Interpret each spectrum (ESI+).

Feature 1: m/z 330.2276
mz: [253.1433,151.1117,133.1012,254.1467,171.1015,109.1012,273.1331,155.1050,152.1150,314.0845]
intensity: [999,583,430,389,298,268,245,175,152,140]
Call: Ion formula probably C17H32NO5+. (p = 0.82). Collision energy 35.
Peak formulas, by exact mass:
- 253.1433 = C14H21O4+ (loss of C3H11NO)
- 171.1015 = C9H15O3+
- 151.1117 = C10H15O+
- 133.1012 = C10H13+
- 109.1012 = C8H13+

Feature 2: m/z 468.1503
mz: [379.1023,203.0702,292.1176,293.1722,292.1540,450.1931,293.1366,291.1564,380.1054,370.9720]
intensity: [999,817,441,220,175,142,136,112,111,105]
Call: Ion formula probably C21H26NO11+. (p = 0.54). Collision energy 35.
Peak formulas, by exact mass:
- 379.1023 = C18H19O9+ (loss of C3H7NO2)
- 293.1366 = C16H21O5+
- 292.1540 = C16H22NO4+
- 292.1176 = C15H18NO5+
- 291.1564 = C17H23O4+
- 203.0702 = C12H11O3+

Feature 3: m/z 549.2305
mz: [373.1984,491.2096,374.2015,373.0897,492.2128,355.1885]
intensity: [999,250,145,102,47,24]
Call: Ion C26H38NaO11+, likely [M+Na]+ of C26H38O11; structure open. (p = 0.85). Collision energy 35.
Peak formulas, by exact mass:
- 373.1984 = C20H30NaO5+
- 373.0897 = C17H18NaO8+

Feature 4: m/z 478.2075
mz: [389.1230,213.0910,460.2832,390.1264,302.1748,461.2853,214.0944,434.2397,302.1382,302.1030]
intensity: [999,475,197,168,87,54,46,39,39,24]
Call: Ion formula probably C22H33NNaO9+. Another ion of the same compound would help confirm this. (p = 0.80). Collision energy 35.
Peak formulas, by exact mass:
- 389.1230 = C18H22NaO8+ (loss of C4H11NO)
- 213.0910 = C14H13O2+

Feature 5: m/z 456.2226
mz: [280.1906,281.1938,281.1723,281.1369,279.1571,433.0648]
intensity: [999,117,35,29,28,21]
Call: Ion formula probably C22H34NO9+. (p = 0.83). Collision energy 35.
Peak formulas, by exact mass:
- 280.1906 = C16H26NO3+

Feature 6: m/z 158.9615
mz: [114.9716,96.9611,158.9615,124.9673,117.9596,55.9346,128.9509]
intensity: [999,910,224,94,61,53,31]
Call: Reads as inorganic or metal-containing ion. (p = 0.80). Collision energy 35.

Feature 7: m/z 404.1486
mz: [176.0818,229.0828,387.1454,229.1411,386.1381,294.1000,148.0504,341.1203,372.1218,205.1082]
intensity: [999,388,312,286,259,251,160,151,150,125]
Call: Ion C19H23ClN5O3+, likely [M+H]+ of C19H22ClN5O3; structure open. (p = 0.74). Collision energy 35.
Peak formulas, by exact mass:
- 386.1381 = C19H21ClN5O2+ (loss of H2O)
- 372.1218 = C18H19ClN5O2+ (loss of CH4O)
- 294.1000 = C14H17ClN3O2+
- 229.0828 = C9H14ClN4O+
- 176.0818 = C9H10N3O+
- 148.0504 = C7H6N3O+

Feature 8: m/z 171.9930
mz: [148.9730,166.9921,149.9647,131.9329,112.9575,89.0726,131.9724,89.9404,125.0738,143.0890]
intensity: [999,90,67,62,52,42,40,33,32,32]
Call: Reads as inorganic or metal-containing ion. (p = 0.80). Collision energy 35.

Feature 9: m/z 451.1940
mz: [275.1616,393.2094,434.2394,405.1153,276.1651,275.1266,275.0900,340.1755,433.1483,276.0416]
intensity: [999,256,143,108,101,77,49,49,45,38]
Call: Ion formula probably C21H32NaO9+. (p = 0.64). Collision energy 35.
Peak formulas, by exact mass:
- 275.1616 = C15H24NaO3+
- 275.0900 = C13H16NaO5+

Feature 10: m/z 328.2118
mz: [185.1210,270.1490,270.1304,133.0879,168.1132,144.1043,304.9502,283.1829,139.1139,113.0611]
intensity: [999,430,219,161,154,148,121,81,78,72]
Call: Ion formula probably C17H30NO5+. Some main peaks are unassigned, so the spectrum may be mixed. Collision energy 35.

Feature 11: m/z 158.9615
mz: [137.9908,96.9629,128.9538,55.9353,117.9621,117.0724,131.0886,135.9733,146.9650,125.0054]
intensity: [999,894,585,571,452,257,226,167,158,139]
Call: Reads as inorganic or metal-containing ion. (p = 0.80). Collision energy 35.

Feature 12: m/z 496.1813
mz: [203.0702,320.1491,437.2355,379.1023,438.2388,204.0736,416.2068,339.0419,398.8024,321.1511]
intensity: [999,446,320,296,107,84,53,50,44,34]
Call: Ion formula probably C23H30NO11+. (p = 0.76). Collision energy 35.
Peak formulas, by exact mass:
- 379.1023 = C18H19O9+
- 320.1491 = C17H22NO5+
- 203.0702 = C12H11O3+

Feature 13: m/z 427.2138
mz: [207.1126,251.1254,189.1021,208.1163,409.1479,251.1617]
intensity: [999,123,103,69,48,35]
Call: Tentatively Paliperidone, Cc1nc2n(c(=O)c1CCN1CCC(c3noc4cc(F)ccc34)CC1)CCCC2O (C23H27FN4O3, [M+H]+). Likely class: Pyridopyrimidines. (p = 0.61). Collision energy 35.
Structure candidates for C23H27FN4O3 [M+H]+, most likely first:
- Paliperidone, Cc1nc2n(c(=O)c1CCN1CCC(c3noc4cc(F)ccc34)CC1)CCCC2O 61%
- 7-Hydroxyrisperidone, Cc1nc2n(c(=O)c1CCN1CCC(c3noc4cc(F)ccc34)CC1)CC(O)CC2 22%
- other 17%

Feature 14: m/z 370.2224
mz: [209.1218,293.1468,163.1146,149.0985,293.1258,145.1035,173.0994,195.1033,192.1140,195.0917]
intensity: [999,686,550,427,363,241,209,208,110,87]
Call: Ion formula probably C19H32NO6+. Some main peaks are unassigned, so the spectrum may be mixed. Collision energy 35.

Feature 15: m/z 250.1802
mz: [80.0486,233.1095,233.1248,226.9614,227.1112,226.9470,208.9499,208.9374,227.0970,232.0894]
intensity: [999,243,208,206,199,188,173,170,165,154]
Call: Ion formula probably C15H24NO2+. Some main peaks are unassigned, so the spectrum may be mixed. Collision energy 35.

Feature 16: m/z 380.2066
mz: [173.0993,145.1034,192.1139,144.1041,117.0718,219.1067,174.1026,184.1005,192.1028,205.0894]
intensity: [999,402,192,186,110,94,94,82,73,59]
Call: Ion formula probably C20H30NO6+. Some main peaks are unassigned, so the spectrum may be mixed. Collision energy 35.

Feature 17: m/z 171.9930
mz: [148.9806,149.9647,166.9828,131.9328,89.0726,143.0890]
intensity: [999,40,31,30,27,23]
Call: Reads as inorganic or metal-containing ion. (p = 0.80). Collision energy 35.

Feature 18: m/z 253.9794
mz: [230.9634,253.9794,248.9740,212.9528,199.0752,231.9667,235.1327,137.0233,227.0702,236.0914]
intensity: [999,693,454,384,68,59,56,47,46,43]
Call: Reads as inorganic or metal-containing ion. (p = 0.80). Collision energy 35.

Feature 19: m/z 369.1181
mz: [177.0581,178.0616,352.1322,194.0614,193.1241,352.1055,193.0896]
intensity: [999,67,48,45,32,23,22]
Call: Ion formula C17H21O9+; adduct and structure open. Some main peaks are unassigned, so the spectrum may be mixed. Collision energy 35.

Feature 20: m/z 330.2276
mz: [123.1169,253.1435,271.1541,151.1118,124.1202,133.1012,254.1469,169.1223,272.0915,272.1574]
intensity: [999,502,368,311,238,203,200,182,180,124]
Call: Ion formula probably C17H32NO5+. (p = 0.86). Collision energy 35.
Peak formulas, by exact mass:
- 271.1541 = C14H23O5+ (loss of C3H9N)
- 253.1435 = C14H21O4+ (loss of C3H11NO)
- 169.1223 = C10H17O2+
- 151.1118 = C10H15O+
- 133.1012 = C10H13+
- 123.1169 = C9H15+

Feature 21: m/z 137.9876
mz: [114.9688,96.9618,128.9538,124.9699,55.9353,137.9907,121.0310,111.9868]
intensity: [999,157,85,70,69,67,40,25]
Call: Reads as inorganic or metal-containing ion. (p = 0.80). Collision energy 35.

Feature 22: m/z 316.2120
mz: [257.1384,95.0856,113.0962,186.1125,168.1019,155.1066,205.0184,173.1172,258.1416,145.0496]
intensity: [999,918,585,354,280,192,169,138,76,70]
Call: A weak lead: CAR 9:1;O, C16H29NO5, [M+H]+. (p = 0.60). Collision energy 35.
Peak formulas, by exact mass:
- 257.1384 = C13H21O5+ (loss of C3H9N)
- 186.1125 = C9H16NO3+
- 173.1172 = C9H17O3+
- 168.1019 = C9H14NO2+
- 155.1066 = C9H15O2+
- 145.0496 = C6H9O4+
- 113.0962 = C7H13O+
- 95.0856 = C7H11+

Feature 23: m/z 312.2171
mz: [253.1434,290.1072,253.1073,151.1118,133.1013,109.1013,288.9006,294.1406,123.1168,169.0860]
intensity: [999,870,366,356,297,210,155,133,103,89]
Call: Ion formula probably C17H30NO4+. Likely class: Fatty Acyls. (p = 0.78). Collision energy 35.
Peak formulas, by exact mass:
- 253.1434 = C14H21O4+ (loss of C3H9N)
- 169.0860 = C9H13O3+
- 151.1118 = C10H15O+
- 133.1013 = C10H13+
- 123.1168 = C9H15+
- 109.1013 = C8H13+

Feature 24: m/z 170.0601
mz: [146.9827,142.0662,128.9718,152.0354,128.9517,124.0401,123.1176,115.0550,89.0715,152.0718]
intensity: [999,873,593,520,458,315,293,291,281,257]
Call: Ion formula C11H8NO+; adduct and structure open. A better scan would help confirm this. Some main peaks are unassigned, so the spectrum may be mixed. Collision energy 35.

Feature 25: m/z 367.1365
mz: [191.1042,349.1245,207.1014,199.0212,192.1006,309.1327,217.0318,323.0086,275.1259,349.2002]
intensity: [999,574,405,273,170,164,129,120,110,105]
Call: Ion formula probably C16H24NaO8+. (p = 0.57). Collision energy 35.
Peak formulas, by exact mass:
- 349.1245 = C16H22NaO7+ (loss of H2O)
- 217.0318 = C6H10NaO7+
- 207.1014 = C12H15O3+
- 199.0212 = C6H8NaO6+
- 191.1042 = C10H16NaO2+

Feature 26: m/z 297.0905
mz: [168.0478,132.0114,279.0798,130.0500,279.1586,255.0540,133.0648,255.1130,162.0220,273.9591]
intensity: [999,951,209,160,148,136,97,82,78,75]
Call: Ion formula probably C13H17N2O4S+. (p = 0.77). Collision energy 35.
Peak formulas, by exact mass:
- 279.0798 = C13H15N2O3S+ (loss of H2O)
- 168.0478 = C8H10NOS+
- 162.0220 = C5H8NO3S+
- 133.0648 = C9H9O+
- 132.0114 = C4H6NO2S+
- 130.0500 = C5H8NO3+

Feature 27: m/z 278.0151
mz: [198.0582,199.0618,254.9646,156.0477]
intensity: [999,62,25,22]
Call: Likely 3-(methylthio)acetaminophen sulfate, CSc1cc(NC(C)=O)ccc1OS(=O)(=O)O (C9H11NO5S2, [M+H]+). Likely class: Organic sulfuric acids and derivatives. (p = 0.76). Collision energy 35.
Structure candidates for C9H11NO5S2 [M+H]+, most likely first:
- 3-(methylthio)acetaminophen sulfate, CSc1cc(NC(C)=O)ccc1OS(=O)(=O)O 76%
- other 24%
Peak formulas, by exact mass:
- 198.0582 = C9H12NO2S+ (loss of SO3)

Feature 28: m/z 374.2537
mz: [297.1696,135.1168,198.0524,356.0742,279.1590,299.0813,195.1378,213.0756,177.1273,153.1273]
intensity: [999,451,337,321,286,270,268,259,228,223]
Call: Ion formula probably C19H36NO6+. (p = 0.61). Collision energy 35.
Peak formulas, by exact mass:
- 297.1696 = C16H25O5+ (loss of C3H11NO)
- 279.1590 = C16H23O4+ (loss of C3H13NO2)
- 195.1378 = C12H19O2+
- 177.1273 = C12H17O+
- 153.1273 = C10H17O+
- 135.1168 = C10H15+

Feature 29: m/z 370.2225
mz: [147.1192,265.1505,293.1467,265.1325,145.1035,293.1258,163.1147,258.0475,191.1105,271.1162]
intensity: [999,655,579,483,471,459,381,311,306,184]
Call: Ion formula probably C19H32NO6+. Some main peaks are unassigned, so the spectrum may be mixed. Collision energy 35.

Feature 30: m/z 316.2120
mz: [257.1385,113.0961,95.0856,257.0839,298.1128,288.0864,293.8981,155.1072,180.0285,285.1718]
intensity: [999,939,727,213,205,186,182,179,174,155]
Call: Ion formula probably C16H30NO5+. (p = 0.81). Collision energy 35.
Peak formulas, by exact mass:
- 285.1718 = C15H25O5+ (loss of CH5N)
- 257.1385 = C13H21O5+ (loss of C3H9N)
- 155.1072 = C9H15O2+
- 113.0961 = C7H13O+
- 95.0856 = C7H11+

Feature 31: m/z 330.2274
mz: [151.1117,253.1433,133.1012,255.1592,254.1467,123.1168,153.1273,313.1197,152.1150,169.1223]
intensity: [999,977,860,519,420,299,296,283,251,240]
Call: Ion formula probably C17H32NO5+. (p = 0.79). Collision energy 35.
Peak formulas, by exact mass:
- 255.1592 = C14H23O4+ (loss of C3H9NO)
- 253.1433 = C14H21O4+ (loss of C3H11NO)
- 169.1223 = C10H17O2+
- 153.1273 = C10H17O+
- 151.1117 = C10H15O+
- 133.1012 = C10H13+
- 123.1168 = C9H15+

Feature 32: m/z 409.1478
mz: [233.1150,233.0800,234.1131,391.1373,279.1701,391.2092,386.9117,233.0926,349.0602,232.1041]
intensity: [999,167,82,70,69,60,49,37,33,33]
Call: Ion C18H26NaO9+, likely [M+Na]+ of C18H26O9; structure open. (p = 0.86). Collision energy 35.
Peak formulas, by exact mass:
- 391.1373 = C18H24NaO8+ (loss of H2O)
- 233.1150 = C12H18NaO3+

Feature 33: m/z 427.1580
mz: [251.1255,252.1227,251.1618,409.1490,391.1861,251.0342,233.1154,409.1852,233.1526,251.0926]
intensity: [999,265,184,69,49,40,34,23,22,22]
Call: Ion C18H28NaO10+, likely [M+Na]+ of C18H28O10; structure open. (p = 0.78). Collision energy 35.
Peak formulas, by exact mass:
- 409.1490 = C18H26NaO9+ (loss of H2O)
- 251.1255 = C12H20NaO4+

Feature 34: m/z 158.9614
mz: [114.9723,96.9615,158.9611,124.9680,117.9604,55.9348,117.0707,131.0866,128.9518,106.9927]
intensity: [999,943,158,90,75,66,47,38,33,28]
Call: Reads as inorganic or metal-containing ion. (p = 0.80). Collision energy 35.
